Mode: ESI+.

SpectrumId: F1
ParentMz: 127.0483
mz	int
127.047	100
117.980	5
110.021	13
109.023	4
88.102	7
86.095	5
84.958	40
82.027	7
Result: Losses from the precursor: NH3 to 110.021, CH3NO to 82.027. RT 32 s.

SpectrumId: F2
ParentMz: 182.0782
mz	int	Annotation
182.079	63	precursor
166.054	6
165.052	100	C7H10NaO3+ loss of NH3
159.966	2
147.043	8
141.954	4
137.076	5
136.074	76	C6H11NNaO+ loss of CH2O2
123.042	26	C5H8NaO2+ loss of C2H5NO
123.021	2
120.050	2
119.047	14	C6H8NaO+ loss of CH5NO2
103.036	3
97.967	3
91.051	4
Result: Tentative composition C7H13NNaO3+. A better scan would help confirm this. (p = 0.69). RT 34 s.

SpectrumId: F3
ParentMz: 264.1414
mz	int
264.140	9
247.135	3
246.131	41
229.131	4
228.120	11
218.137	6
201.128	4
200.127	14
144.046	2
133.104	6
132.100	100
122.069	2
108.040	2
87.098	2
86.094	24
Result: Losses from the precursor: H2O to 246.131, 2 H2O to 228.120. RT 39 s.

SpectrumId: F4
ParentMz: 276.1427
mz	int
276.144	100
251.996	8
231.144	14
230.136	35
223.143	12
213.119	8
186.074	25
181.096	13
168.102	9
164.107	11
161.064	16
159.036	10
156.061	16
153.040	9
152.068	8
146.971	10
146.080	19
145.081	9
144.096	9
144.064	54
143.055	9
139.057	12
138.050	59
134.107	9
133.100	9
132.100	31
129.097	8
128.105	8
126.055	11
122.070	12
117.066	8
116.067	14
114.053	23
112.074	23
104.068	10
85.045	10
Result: Ion formula C12H22NO6+; adduct and structure open. A better scan would help confirm this. RT 40 s.

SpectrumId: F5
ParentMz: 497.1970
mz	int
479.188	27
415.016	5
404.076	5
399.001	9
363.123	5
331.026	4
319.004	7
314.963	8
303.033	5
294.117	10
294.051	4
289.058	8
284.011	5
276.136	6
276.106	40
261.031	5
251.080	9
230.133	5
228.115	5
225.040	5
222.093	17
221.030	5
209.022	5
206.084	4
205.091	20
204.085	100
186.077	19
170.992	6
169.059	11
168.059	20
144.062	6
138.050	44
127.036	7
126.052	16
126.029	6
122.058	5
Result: Tentative composition C19H33N2O13+. A better scan would help confirm this. RT 48 s.

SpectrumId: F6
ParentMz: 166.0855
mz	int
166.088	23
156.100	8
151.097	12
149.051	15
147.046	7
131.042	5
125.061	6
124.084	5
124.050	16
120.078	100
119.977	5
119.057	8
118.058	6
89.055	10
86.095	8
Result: Tentative composition C9H12NO2+. A better scan would help confirm this. RT 54 s.

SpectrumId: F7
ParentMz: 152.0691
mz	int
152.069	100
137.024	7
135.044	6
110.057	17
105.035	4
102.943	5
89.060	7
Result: Losses from the precursor: C2H2O to 110.057. Small ions: 89.060 C4H9O2+. Possible markers: 89.060 (polyethylene glycol unit). RT 100 s.

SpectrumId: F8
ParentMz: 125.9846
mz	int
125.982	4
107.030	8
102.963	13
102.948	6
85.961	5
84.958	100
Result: Reads as inorganic or metal-containing ion. (p = 0.80). RT 106 s.

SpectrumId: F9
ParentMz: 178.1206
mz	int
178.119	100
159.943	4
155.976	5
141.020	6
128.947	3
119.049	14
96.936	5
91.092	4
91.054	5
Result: Tentative composition C9H17NNaO+. A better scan would help confirm this. RT 112 s.

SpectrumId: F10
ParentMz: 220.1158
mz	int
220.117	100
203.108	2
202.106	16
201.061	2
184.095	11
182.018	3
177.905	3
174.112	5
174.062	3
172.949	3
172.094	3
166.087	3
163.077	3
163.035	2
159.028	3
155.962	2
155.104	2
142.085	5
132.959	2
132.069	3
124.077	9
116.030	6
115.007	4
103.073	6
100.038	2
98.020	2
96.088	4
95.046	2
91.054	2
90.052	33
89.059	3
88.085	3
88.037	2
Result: Losses from the precursor: H2O to 202.106, 2 H2O to 184.095. Small ions: 100.038 C4H6NO2+, 89.059 C4H9O2+. RT 117 s.

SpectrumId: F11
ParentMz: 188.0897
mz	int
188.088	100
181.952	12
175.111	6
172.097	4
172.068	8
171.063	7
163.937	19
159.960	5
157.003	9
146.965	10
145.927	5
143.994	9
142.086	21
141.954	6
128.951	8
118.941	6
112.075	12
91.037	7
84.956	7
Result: Losses from the precursor: NH3 to 171.063. RT 123 s.

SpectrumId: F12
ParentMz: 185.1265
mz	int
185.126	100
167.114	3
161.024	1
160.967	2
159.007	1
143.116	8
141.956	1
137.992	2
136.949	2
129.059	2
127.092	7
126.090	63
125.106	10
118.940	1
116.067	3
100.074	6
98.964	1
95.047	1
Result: Losses from the precursor: C2H2O to 143.116, C2H4O2 to 125.106. RT 128 s.

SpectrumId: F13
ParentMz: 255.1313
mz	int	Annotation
243.099	6
239.158	8
238.115	5
237.122	17	C10H18N2NaO3+ loss of H2O
237.089	6
220.113	5
219.114	22
212.925	5
202.869	4
185.099	4
178.108	5	C7H16NO4+ loss of C3H4NNa
177.107	5
176.124	16
176.104	11	C9H15NNaO+ loss of CH5NO3
175.121	100	C9H16N2Na+ loss of CH4O4
163.121	14	C8H16N2Na+ loss of C2H4O4
163.084	6	C7H12N2NaO+ loss of C3H8O3
158.098	10
150.086	4
149.116	11	C7H17O3+ loss of C3H3N2NaO
149.065	5
148.109	64	C8H15NNa+ loss of C2H5NO4
144.927	7
136.098	6
133.086	14
132.079	14
131.072	4
129.071	11
124.078	7
122.062	9
120.078	4	C6H11NNa+ loss of C4H9NO4
96.079	4	C4H11NNa+ loss of C6H9NO4
89.061	8
87.043	9
85.082	5
84.078	6
Result: Tentative composition C10H20N2NaO4+. The call may need more than this one scan. (p = 0.69). RT 129 s.

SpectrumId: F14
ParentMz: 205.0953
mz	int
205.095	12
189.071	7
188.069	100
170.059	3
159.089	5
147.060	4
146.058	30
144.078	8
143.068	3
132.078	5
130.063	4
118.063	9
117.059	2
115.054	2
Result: Candidate ion formulas, none certain: C9H14N2NaO2+, score 0.24; C9H12F3N2+, score 0.23. Losses from the precursor: NH3 to 188.069. RT 132 s.

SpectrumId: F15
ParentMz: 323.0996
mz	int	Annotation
321.132	17
321.093	5
310.190	4
307.121	6
306.135	4
306.052	5
298.049	4
295.099	9
282.159	5
278.094	15
277.095	100	C10H18N2O5P+ loss of CH2O2
264.091	5
251.073	17
245.137	8
233.068	25	C8H14N2O4P+ loss of C3H6O3
219.067	4
217.052	5
211.105	5
207.046	6
207.016	4	C5H8N2O5P+ loss of C6H12O2
205.141	8
204.086	5
194.128	5
194.076	5
193.117	6	C7H17N2O4+ loss of C4H3O3P
189.041	8
171.095	7
166.044	6
164.071	7
163.119	5
161.102	5
148.050	5
145.060	6	C5H9N2O3+ loss of C6H11O4P
133.092	6
123.078	5
118.849	6
Result: [M+H]+ of C11H19N2O7P; best candidate, uncertain: CC(C)(C)c1onc(OCP(=O)(O)O)c1CC(N)C(=O)O. A better scan would help confirm this. (p = 0.66). RT 135 s.
Candidates for C11H19N2O7P [M+H]+, with the chance of each: CC(C)(C)c1onc(OCP(=O)(O)O)c1CC(N)C(=O)O (66%) | other (34%)

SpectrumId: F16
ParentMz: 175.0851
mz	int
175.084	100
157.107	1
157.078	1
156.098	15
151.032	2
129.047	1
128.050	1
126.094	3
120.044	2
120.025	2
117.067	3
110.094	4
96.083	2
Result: Small ions: 128.050 C9H6N+. RT 139 s.

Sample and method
Species: Homo sapiens
Instrument: maXis
Study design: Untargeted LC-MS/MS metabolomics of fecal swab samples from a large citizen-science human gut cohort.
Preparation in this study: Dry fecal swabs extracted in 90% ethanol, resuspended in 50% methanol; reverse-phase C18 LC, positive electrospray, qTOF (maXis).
Clinical group: unhealthy (not otherwise specified)
Material: feces
Extract: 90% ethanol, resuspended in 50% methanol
Study: AmericanGut3K dataset
Tags: Fecal
MassIVE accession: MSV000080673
